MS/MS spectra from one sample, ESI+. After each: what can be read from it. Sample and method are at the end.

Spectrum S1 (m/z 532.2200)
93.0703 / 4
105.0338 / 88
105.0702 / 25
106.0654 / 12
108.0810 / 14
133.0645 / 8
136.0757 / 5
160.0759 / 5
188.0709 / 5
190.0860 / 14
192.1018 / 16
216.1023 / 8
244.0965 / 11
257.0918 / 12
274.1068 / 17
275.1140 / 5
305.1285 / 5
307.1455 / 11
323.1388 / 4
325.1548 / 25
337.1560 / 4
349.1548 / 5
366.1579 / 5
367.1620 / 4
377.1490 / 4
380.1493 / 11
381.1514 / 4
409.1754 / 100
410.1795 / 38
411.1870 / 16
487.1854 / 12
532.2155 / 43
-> Fragments with one fitting formula: 133.0645 C9H9O+, 108.0810 C7H10N+, 106.0654 C7H8N+, 105.0702 C8H9+. Retention 3.4 min.

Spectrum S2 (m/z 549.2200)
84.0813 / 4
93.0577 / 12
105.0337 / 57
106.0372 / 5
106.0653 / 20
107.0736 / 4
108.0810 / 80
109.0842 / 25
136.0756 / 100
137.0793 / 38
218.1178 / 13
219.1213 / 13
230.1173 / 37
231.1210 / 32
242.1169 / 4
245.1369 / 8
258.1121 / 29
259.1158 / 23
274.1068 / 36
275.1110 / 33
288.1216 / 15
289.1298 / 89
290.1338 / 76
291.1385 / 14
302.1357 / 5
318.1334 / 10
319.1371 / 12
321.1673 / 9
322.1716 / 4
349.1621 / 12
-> Fragments with one fitting formula: 136.0756 C8H10NO+, 108.0810 C7H10N+, 106.0653 C7H8N+. Often a marker: 136.0756 (tyrosine immonium); isomers are possible. Retention 3.4 min.

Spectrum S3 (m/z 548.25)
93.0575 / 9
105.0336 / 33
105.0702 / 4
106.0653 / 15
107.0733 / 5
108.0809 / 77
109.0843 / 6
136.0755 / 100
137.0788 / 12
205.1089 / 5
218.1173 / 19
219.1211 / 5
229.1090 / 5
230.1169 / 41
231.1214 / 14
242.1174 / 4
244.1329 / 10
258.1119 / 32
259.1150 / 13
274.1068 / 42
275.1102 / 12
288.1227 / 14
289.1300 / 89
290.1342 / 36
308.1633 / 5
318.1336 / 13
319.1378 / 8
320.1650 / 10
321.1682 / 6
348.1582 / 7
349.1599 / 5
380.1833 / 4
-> Fragments with one fitting formula: 136.0755 C8H10NO+, 108.0809 C7H10N+, 106.0653 C7H8N+. Often a marker: 136.0755 (tyrosine immonium); isomers are possible. Retention 3.4 min.

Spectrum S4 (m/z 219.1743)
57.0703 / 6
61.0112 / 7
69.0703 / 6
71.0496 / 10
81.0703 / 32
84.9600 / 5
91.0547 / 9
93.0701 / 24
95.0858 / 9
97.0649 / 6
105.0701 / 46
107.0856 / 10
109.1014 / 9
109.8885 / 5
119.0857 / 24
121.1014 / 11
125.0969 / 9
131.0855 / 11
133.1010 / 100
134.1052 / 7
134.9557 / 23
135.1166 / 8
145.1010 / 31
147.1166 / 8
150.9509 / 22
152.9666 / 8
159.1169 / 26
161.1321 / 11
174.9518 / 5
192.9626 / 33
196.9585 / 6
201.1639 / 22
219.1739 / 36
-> Fragments with one fitting formula: 159.1169 C12H15+, 147.1166 C11H15+, 145.1010 C11H13+, 133.1010 C10H13+, 131.0855 C10H11+, 119.0857 C9H11+, 109.1014 C8H13+, 107.0856 C8H11+, 105.0701 C8H9+, 97.0649 C6H9O+, 95.0858 C7H11+, 93.0701 C7H9+, 91.0547 C7H7+, 81.0703 C6H9+, 71.0496 C4H7O+, 69.0703 C5H9+, 57.0703 C4H9+. Retention 3.4 min.

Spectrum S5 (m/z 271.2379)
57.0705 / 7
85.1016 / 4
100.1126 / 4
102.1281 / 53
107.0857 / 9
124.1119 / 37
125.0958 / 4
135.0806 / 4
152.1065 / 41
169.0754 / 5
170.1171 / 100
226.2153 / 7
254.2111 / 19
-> Fragments with one fitting formula: 124.1119 C8H14N+, 107.0857 C8H11+, 102.1281 C6H16N+. Retention 3.5 min.

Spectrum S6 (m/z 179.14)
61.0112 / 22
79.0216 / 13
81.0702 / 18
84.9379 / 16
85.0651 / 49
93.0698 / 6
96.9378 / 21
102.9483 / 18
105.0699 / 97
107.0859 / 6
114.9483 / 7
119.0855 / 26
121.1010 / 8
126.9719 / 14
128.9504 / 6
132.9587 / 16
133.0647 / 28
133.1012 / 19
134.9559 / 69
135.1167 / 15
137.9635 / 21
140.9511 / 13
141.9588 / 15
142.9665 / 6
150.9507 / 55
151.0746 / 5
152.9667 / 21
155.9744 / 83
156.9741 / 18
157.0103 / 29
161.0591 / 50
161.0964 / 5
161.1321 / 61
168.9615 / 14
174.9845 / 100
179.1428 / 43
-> Fragments with one fitting formula: 133.1012 C10H13+, 119.0855 C9H11+, 105.0699 C8H9+, 85.0651 C5H9O+. Retention 3.5 min.

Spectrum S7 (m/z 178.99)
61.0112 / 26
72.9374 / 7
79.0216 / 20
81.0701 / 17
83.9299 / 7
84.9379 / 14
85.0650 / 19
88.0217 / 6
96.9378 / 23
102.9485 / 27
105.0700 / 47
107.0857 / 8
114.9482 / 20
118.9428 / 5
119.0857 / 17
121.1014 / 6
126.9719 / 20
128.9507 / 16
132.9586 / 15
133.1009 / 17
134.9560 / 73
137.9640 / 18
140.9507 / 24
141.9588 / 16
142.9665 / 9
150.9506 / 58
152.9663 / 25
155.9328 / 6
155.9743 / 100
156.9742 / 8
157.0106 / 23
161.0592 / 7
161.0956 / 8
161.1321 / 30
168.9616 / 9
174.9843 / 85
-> Likely inorganic or metal-containing ion. (p = 0.80). Retention 3.6 min.

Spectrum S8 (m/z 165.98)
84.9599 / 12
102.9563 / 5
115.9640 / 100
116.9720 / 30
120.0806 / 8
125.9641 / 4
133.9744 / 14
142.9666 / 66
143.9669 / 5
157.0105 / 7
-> Likely inorganic or metal-containing ion. (p = 0.80). Retention 3.6 min.

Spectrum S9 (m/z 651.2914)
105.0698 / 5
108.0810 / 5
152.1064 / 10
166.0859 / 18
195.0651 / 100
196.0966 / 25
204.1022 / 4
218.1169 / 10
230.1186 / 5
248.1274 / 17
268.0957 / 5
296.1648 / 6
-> Fragments with one fitting formula: 108.0810 C7H10N+, 105.0698 C8H9+. Retention 3.6 min.

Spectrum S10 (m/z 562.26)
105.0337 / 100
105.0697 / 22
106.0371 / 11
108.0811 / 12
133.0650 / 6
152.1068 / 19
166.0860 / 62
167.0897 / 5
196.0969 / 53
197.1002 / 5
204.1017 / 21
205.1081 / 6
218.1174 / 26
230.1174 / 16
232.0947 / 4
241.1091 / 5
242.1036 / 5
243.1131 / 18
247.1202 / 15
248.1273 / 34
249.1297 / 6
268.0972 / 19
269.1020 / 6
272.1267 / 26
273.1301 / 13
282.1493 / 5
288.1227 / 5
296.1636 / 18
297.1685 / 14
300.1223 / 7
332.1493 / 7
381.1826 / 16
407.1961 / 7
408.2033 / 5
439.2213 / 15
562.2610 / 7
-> Fragments with one fitting formula: 152.1068 C9H14NO+, 108.0811 C7H10N+, 105.0697 C8H9+. Retention 3.7 min.

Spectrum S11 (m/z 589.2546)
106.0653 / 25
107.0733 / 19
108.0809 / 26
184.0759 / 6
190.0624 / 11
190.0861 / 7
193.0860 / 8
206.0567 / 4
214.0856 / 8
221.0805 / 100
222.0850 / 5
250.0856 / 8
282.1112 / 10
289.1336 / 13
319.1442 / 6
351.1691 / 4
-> Fragments with one fitting formula: 108.0809 C7H10N+, 106.0653 C7H8N+. Retention 3.7 min.

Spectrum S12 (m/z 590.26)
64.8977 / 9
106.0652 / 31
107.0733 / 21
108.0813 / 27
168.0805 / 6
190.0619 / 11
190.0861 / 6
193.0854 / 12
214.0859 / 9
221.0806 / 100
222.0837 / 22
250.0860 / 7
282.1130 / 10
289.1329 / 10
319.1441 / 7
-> Best ion formula, uncertain: C33H37N2O8+. What was isolated is the M+1 isotope of that ion. (p = 0.74). Retention 3.7 min.

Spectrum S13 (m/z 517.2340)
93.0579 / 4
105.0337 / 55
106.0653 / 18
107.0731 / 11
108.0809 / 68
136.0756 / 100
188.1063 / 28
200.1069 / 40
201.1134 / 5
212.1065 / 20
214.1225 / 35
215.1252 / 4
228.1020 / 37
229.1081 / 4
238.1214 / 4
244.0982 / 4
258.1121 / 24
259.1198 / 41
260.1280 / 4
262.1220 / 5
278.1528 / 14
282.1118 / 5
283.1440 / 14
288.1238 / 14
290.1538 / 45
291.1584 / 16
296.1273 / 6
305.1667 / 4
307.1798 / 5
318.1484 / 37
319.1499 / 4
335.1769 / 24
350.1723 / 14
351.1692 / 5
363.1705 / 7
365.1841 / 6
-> Fragments with one fitting formula: 136.0756 C8H10NO+, 108.0809 C7H10N+, 106.0653 C7H8N+. Often a marker: 136.0756 (tyrosine immonium); isomers are possible. Retention 3.7 min.

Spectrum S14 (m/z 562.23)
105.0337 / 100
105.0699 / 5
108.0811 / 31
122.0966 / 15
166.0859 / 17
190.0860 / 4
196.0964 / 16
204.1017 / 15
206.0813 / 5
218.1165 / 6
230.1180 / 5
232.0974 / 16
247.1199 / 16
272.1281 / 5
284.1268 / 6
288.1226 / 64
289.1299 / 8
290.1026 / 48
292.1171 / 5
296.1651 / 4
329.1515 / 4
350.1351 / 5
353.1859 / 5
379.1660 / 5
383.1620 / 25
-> Fragments with one fitting formula: 122.0966 C8H12N+, 108.0811 C7H10N+, 105.0699 C8H9+. Retention 3.7 min.

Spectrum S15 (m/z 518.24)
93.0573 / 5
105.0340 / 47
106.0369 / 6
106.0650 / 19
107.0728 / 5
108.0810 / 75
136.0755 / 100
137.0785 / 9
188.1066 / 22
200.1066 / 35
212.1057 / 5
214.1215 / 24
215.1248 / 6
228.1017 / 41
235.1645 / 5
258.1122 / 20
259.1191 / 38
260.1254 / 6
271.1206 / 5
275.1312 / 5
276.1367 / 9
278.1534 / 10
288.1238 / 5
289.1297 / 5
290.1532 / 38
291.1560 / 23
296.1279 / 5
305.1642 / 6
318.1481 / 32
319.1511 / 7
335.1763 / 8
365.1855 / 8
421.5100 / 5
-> Fragments with one fitting formula: 136.0755 C8H10NO+, 108.0810 C7H10N+, 106.0650 C7H8N+. Often a marker: 136.0755 (tyrosine immonium); isomers are possible. Retention 3.7 min.

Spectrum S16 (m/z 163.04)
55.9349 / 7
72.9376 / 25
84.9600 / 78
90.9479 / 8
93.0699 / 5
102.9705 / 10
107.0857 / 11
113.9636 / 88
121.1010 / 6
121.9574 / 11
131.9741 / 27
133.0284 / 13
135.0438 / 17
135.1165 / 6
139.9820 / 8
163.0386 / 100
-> No annotation. Retention 3.8 min.

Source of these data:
Species: Euphorbiaceae
Mass spectrometer: Q-Exactive Plus
Preparation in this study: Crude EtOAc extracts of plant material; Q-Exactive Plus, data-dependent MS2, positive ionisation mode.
Setting: New Caledonia
Method: Q-Exactive Plus, ddMS2, positive mode
Material: plant crude extract
Extract: ethyl acetate
Data set: New Caledonian Euphorbiaceae part1
MassIVE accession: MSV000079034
